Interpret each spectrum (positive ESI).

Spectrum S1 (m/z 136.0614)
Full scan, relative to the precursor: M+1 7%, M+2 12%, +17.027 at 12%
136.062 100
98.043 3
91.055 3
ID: Composition C5H6N5+; not identified further. A better scan would help confirm this. RT 208 s. Collision energy 35.

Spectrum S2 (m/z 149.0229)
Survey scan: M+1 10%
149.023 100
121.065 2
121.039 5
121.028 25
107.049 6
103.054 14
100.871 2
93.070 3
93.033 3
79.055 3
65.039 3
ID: Composition C8H5O3+; not identified further. RT 224 s. Collision energy 35.

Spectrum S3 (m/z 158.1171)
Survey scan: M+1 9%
158.117 100 precursor
116.071 1 C5H10NO2+ (loss of C3H6)
112.076 1 C6H10NO+ (loss of C2H6O)
102.091 1 C5H12NO+ (loss of C3H4O)
95.086 1 C7H11+ (loss of CH5NO2)
ID: C8H16NO2+; most likely C8H15NO2 as [M+H]+. No structure assigned. RT 214 s. Collision energy 35.

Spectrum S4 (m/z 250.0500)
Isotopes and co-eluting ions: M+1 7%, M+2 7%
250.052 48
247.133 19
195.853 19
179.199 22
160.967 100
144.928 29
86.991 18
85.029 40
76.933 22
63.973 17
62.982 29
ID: Reads as inorganic or metal-containing ion. RT 218 s. Collision energy 35.

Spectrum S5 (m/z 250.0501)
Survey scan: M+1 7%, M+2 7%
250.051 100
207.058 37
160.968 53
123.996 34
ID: Composition C7H17KNO4S+; not identified further. Another ion of the same compound would help confirm this. RT 195 s. Collision energy 35.

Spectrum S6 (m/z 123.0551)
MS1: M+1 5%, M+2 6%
123.055 100 precursor
95.061 23 C5H7N2+ (loss of CO)
81.070 14
81.045 26 C4H5N2+ (loss of C2H2O)
80.050 7 C5H6N+ (loss of HNCO)
67.055 6 C5H7+ (loss of CN2O)
62.093 5
ID: Likely imidazole propionate, O=C(O)CCc1c[nH]cn1 (C6H8N2O2, [M+H-H2O]+). Class: Azoles. RT 241 s. Collision energy 35.
Candidates for C6H8N2O2 [M+H-H2O]+, with the chance of each: imidazole propionate, O=C(O)CCc1c[nH]cn1: 0.76; something else: 0.24

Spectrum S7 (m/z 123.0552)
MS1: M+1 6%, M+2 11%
123.055 100 precursor
81.070 11
80.050 7 C5H6N+ (loss of HNCO)
67.055 5 C5H7+ (loss of CN2O)
ID: Composition C6H7N2O+; not identified further. Class: Pyridines and derivatives. A better scan would help confirm this. RT 195 s. Collision energy 35.

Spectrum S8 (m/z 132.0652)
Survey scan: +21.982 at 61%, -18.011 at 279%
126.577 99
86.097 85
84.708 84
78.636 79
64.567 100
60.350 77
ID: Composition C5H10NO3+; not identified further. A better scan would help confirm this. Much of the strong signal is not assigned to this ion. RT 221 s. Collision energy 35.

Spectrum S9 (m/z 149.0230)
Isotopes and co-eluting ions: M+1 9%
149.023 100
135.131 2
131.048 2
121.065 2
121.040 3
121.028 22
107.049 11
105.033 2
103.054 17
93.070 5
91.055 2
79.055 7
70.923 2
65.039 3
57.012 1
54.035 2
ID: Composition C8H5O3+; not identified further. RT 202 s. Collision energy 35.

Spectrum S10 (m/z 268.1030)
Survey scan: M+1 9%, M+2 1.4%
136.062 100 C5H6N5+
ID: [M+H]+ of C10H13N5O4; probably Adenosine, Nc1ncnc2c1ncn2C1OC(CO)C(O)C1O or a near isomer. A better scan would help confirm this. RT 198 s. Collision energy 35.
Candidates for C10H13N5O4 [M+H]+, with the chance of each: Adenosine, Nc1ncnc2c1ncn2C1OC(CO)C(O)C1O: 0.44; something else: 0.56

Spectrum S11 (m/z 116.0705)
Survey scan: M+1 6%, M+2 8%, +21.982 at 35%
108.156 16
81.308 16
63.552 16
61.702 14
60.869 15
59.074 97
58.066 100 C3H8N+ (loss of C2H2O2)
56.944 15
52.781 17
50.413 12
ID: Composition C5H10NO2+; not identified further. RT 244 s. Collision energy 35.

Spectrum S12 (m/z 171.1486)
171.149 41 precursor
154.122 4 C9H16NO+ (loss of NH3)
154.086 16
153.102 6
142.086 10
126.091 16 C7H12NO+ (loss of C2H7N)
125.107 100 C7H13N2+ (loss of C2H6O)
114.092 17 C6H12NO+ (loss of C3H7N)
108.081 10 C7H10N+ (loss of C2H9NO)
107.086 2
100.076 2
96.081 3
93.071 3
89.071 24 C3H9N2O+ (loss of C6H10)
84.045 3
83.086 7 C6H11+ (loss of C3H8N2O)
72.045 19 C3H6NO+ (loss of C6H13N)
58.066 12 C3H8N+
ID: C9H19N2O+; most likely C9H18N2O as [M+H]+. No structure assigned. The spectrum may be mixed. RT 231 s. Collision energy 35.

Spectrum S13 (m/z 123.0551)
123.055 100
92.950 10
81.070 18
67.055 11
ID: Composition C6H7N2O+; not identified further. A better scan would help confirm this. The spectrum may be mixed. RT 218 s. Collision energy 35.

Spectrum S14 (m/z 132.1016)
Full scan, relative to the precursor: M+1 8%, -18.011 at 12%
132.102 9 precursor
86.097 100 C5H12N+ (loss of CH2O2)
ID: C6H14NO2+; most likely C6H13NO2 as [M+H]+. No structure assigned. A better scan would help confirm this. RT 247 s. Collision energy 35.
Candidates for C6H13NO2 [M+H]+, with the chance of each: Leucine, CC(C)CC(N)C(=O)O: 0.25; Isoleucine, CCC(C)C(N)C(=O)O: 0.07; 2-(ethylamino)butanoic acid, CCNC(CC)C(=O)O: 0.03; something else: 0.65

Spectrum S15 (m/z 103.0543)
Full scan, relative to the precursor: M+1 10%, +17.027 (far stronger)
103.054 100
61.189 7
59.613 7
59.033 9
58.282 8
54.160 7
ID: Composition C8H7+; not identified further. A better scan would help confirm this. RT 234 s. Collision energy 35.

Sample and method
Species: Mus musculus
Acquired on: Thermo Q Exactive Orbitrap
This injection: genotype: Akita (diabetic dam); material: placenta; method: HILIC, polarity switching, 13C-glucose tracing; chromatography: HILIC; SeQuant ZIC-HILIC (150 x 2.1mm,5um)
Dataset: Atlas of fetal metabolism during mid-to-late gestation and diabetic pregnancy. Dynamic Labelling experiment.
